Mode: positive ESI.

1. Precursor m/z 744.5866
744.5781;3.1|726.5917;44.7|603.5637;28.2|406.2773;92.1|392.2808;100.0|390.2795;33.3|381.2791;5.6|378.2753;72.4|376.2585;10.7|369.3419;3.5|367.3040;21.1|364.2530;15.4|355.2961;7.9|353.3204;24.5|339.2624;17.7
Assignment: Ion formula probably C42H83NO7P+. (p = 0.71). RT = 61.4 min.
Peak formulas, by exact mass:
- m/z 390.2795 C27H36NO+
- m/z 381.2791 C26H37O2+
- m/z 378.2753 C19H41NO4P+
- m/z 376.2585 C19H39NO4P+
- m/z 353.3204 C26H41+

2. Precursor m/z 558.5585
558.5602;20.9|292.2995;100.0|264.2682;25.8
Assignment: Ion C38H72NO+, likely [M+H-2H2O]+ of C38H75NO3; structure open. (p = 0.79). RT = 61.4 min.
Peak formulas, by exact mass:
- m/z 558.5602 precursor
- m/z 292.2995 C20H38N+
- m/z 264.2682 C18H34N+

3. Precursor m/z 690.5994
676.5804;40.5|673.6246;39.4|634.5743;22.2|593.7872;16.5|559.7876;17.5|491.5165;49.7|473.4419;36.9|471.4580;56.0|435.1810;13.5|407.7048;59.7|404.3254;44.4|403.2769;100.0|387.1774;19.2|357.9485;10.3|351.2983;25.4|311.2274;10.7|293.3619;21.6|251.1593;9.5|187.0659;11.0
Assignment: Ion formula probably C43H80NO5+. RT = 61.5 min

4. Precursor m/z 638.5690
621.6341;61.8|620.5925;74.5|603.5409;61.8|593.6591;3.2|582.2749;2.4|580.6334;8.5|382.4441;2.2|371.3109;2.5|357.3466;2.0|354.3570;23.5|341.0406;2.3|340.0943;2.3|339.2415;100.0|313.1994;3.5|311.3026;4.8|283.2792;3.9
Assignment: Ion formula probably C39H76NO5+. RT = 61.5 min

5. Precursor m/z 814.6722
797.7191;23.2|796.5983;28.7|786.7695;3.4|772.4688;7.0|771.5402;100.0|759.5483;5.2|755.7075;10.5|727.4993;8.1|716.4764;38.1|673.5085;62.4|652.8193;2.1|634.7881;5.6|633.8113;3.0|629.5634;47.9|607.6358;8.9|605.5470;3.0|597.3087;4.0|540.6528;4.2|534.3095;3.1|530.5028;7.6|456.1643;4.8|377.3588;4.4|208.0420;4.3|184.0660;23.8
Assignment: Ion formula probably C47H92NO9+. Another ion of the same compound would help confirm this. Much of the strong signal is not assigned to this ion. RT = 61.5 min

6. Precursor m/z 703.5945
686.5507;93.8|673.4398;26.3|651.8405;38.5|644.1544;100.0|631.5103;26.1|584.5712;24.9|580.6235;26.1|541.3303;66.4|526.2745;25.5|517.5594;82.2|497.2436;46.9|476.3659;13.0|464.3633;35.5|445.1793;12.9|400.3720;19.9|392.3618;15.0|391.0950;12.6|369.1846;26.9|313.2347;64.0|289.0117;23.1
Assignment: Ion formula probably C43H79N2O5+. Another ion of the same compound would help confirm this. RT = 61.6 min

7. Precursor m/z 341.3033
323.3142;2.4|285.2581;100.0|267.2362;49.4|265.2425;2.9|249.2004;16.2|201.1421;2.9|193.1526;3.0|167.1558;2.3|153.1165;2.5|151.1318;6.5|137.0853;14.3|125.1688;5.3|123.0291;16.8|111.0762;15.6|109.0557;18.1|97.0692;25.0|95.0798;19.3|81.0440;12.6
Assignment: Ion formula probably C21H41O3+. RT = 61.6 min

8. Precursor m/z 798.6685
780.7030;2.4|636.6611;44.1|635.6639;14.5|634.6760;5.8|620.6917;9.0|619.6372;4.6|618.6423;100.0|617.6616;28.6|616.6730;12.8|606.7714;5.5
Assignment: The ion is C47H90NO8+. What was isolated is the M+2 isotope of that ion. RT = 61.6 min

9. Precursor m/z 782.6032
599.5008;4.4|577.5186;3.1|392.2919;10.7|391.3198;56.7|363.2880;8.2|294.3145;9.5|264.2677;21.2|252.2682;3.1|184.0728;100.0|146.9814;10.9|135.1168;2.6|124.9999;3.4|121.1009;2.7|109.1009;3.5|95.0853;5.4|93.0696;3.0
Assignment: Ion formula probably C45H85NO7P+. (p = 0.77). RT = 61.6 min.
Peak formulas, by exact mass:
- m/z 599.5008 C39H67O4+
- m/z 391.3198 C25H43O3+
- m/z 363.2880 C23H39O3+
- m/z 294.3145 C20H40N+
- m/z 264.2677 C18H34N+
- m/z 184.0728 C5H15NO4P+
- m/z 95.0853 C7H11+

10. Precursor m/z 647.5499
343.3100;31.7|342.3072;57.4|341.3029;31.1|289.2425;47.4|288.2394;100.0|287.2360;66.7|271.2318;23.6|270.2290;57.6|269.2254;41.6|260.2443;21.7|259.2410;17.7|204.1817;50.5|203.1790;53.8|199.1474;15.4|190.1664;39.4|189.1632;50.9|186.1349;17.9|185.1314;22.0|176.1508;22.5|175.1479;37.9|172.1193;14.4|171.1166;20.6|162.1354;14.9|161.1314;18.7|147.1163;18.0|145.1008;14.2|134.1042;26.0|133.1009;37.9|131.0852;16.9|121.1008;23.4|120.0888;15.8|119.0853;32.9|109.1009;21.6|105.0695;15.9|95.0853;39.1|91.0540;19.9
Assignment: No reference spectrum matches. No formula scored well. Fragments with one fitting formula: 171.1166 C13H15+, 161.1314 C12H17+, 147.1163 C11H15+, 145.1008 C11H13+, 133.1009 C10H13+, 131.0852 C10H11+, 121.1008 C9H13+, 119.0853 C9H11+, 109.1009 C8H13+, 105.0695 C8H9+, 95.0853 C7H11+, 91.0540 C7H7+. RT = 61.6 min

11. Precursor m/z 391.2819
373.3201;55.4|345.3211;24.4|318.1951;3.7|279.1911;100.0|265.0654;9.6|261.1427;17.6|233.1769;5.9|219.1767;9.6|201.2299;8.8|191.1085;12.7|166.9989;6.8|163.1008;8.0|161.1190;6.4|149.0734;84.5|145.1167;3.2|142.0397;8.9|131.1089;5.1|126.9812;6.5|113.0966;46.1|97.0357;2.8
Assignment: Ion formula probably C24H39O4+. A better scan would help confirm this. Much of the strong signal is not assigned to this ion. RT = 61.7 min

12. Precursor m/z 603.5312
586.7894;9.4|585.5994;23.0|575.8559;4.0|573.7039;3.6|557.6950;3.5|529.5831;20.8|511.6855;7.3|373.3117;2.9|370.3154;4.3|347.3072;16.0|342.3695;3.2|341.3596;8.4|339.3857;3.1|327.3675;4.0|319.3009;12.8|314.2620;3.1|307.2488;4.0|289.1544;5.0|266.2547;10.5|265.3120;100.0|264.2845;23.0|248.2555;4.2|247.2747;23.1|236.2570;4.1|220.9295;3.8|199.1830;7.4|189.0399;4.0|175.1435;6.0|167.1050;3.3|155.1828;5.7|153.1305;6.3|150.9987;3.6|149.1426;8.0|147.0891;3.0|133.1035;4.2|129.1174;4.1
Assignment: Ion formula probably C39H71O4+. RT = 61.8 min

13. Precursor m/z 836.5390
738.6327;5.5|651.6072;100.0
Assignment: The ion is C46H79NO10P+. Likely class: Glycerophospholipids. A better scan would help confirm this. (p = 0.97). RT = 61.9 min.
Peak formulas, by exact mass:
- m/z 651.6072 C45H79O2+

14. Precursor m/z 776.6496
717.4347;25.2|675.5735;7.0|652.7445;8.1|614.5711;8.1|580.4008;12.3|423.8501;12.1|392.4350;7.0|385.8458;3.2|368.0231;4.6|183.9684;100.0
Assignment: Ion formula probably C44H91NO7P+. A better scan would help confirm this. RT = 61.9 min

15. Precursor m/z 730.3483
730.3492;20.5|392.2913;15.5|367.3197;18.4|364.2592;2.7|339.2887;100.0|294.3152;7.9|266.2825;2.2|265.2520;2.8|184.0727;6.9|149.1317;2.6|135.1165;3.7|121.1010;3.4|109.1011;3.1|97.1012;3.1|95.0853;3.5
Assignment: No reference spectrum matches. Formula candidates: C31H56NO18+ (100% of fragment height). RT = 61.9 min

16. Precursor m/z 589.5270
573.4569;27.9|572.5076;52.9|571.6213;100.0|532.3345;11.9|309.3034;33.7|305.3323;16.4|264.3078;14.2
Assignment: Ion formula probably C37H69N2O3+. Another ion of the same compound would help confirm this. RT = 62.0 min

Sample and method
Organism: Mus musculus
Instrument: LTQ Orbitrap Velos
This injection: method: LC-MS/MS lipidomics, positive mode, C18 150 mm; material: brain cortex; extract: MPLEx chloroform/methanol, lipid phase; time: 1 days; treatment: West Nile virus E218A mutant; strain: C57BL/6J
Project: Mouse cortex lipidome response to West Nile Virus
Tags: omics, lipidomics, WNV
